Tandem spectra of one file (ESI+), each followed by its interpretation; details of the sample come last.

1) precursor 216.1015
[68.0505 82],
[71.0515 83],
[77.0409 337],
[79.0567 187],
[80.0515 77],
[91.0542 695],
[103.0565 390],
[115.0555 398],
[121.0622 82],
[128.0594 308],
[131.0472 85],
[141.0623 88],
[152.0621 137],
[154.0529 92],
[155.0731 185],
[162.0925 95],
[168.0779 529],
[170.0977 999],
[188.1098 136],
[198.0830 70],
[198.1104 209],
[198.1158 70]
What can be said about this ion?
Likely formula C13H13NO2 ([M+H]+, ion C13H14NO2+). RT 1152 s.

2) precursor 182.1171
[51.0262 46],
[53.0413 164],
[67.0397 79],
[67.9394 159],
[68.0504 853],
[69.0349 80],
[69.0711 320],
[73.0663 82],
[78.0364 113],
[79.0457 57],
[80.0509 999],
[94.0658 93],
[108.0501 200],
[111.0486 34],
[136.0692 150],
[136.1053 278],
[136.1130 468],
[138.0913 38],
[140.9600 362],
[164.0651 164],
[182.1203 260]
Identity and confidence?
The ion is C10H16NO2+. May be an in-source fragment. RT 1155 s.

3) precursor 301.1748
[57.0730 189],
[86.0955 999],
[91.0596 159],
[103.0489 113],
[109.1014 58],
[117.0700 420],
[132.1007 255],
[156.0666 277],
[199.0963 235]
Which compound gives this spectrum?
Best ion formula, uncertain: C14H25N2O5+. RT 1146 s.
Fragment ions: 86.0955 C5H12N+ | 109.1014 C8H13+ | 117.0700 C9H9+ | 156.0666 C7H10NO3+ | 199.0963 C10H15O4+

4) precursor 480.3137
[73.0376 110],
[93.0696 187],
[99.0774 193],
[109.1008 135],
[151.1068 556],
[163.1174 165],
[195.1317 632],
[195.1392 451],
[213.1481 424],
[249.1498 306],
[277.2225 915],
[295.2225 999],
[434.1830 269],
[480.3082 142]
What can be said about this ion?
Best ion formula, uncertain: C23H46NO9+. This scan alone may not settle the call. RT 1138 s.

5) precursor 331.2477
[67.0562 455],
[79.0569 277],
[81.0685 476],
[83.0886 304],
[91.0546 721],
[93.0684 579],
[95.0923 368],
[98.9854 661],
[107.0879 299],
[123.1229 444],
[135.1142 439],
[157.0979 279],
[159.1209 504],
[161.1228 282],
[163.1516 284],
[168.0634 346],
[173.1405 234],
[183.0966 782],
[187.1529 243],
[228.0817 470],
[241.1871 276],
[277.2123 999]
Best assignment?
Best ion formula, uncertain: C18H35O5+. Some main peaks are unassigned, so the spectrum may be mixed. RT 1152 s.

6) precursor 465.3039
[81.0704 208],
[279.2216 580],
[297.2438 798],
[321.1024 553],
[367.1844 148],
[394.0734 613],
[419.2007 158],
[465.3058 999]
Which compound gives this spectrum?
Best ion formula, uncertain: C23H45O9+. This scan alone may not settle the call. RT 1141 s.

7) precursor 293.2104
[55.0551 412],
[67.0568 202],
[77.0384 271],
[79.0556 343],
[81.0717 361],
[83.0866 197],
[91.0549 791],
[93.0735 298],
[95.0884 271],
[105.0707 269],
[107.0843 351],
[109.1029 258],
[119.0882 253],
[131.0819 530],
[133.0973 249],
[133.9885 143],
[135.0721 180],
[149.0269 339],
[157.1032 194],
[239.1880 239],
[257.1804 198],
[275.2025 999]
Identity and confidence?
By mass alone: 105.0707 C8H9+, 91.0549 C7H7+, 83.0866 C6H11+, 77.0384 C6H5+, 55.0551 C4H7+. Often a marker: 91.0549 (benzyl or tropylium); isomers are possible. RT 1145 s.

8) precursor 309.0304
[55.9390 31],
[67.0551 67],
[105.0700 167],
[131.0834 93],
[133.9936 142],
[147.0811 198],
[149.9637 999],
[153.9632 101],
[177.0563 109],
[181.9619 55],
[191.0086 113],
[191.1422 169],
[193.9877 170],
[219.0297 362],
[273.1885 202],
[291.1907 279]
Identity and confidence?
By mass alone: 105.0700 C8H9+, 67.0551 C5H7+. RT 1156 s.

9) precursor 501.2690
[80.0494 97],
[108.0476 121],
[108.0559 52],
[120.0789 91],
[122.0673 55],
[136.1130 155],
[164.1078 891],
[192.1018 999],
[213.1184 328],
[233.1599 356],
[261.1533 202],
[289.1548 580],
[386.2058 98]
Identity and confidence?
By mass alone: 164.1078 C10H14NO+, 136.1130 C9H14N+, 80.0494 C5H6N+. RT 1152 s.

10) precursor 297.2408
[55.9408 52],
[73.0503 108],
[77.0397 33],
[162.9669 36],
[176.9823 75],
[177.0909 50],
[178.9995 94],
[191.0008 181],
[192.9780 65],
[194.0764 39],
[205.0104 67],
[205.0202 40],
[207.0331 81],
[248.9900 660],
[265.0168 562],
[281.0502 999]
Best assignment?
Reads as siloxane background ion. RT 1140 s.

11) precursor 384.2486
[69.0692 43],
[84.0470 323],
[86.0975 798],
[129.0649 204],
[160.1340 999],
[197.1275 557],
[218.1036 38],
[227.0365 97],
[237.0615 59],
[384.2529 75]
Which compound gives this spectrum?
Best ion formula, uncertain: C19H34N3O5+. RT 1136 s.
Fragment ions: 69.0692 C5H9+ | 86.0975 C5H12N+ | 129.0649 C5H9N2O2+ | 160.1340 C8H18NO2+ | 197.1275 C10H17N2O2+ | 384.2529 C19H34N3O5+ precursor

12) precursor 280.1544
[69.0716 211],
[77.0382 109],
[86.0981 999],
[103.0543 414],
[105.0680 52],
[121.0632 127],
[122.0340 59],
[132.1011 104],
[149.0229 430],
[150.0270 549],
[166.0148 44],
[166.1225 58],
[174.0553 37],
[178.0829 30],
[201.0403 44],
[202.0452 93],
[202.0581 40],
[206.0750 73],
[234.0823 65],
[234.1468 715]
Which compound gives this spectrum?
Best ion formula, uncertain: C15H22NO4+. RT 1152 s.

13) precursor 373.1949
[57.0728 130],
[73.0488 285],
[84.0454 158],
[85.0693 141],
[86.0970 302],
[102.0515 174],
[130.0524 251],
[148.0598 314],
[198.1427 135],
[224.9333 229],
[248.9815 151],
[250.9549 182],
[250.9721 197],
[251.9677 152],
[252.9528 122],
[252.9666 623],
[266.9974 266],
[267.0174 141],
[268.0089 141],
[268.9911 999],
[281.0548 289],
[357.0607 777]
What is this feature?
By mass alone: 86.0970 C5H12N+, 84.0454 C4H6NO+. Often a marker: 86.0970 (leucine or isoleucine immonium), 84.0454 (glutamate or glutamine fragment); isomers are possible. RT 1143 s.

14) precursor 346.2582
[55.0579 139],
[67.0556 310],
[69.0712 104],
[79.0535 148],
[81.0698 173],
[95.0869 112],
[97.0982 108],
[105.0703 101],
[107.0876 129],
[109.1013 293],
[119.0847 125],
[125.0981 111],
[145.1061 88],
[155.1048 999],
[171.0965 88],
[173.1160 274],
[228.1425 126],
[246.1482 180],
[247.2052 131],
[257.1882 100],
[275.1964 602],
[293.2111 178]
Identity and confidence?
Best ion formula, uncertain: C18H36NO5+. This scan alone may not settle the call. RT 1137 s.

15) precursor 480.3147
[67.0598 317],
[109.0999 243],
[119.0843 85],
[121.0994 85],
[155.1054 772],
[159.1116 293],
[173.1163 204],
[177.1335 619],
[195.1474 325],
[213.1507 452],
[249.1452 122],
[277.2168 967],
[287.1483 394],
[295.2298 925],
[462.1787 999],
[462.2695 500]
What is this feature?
Best ion formula, uncertain: C23H46NO9+. This scan alone may not settle the call. RT 1146 s.

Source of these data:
Source given for the study: vinegar
Mass spectrometer: Agilent 5977B,  TripleTOF5600
Sample metadata: material: commercial vinegar
Data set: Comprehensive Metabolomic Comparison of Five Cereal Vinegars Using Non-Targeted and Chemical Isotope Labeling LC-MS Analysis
Tags: GC-MS, LC-MS
Accession: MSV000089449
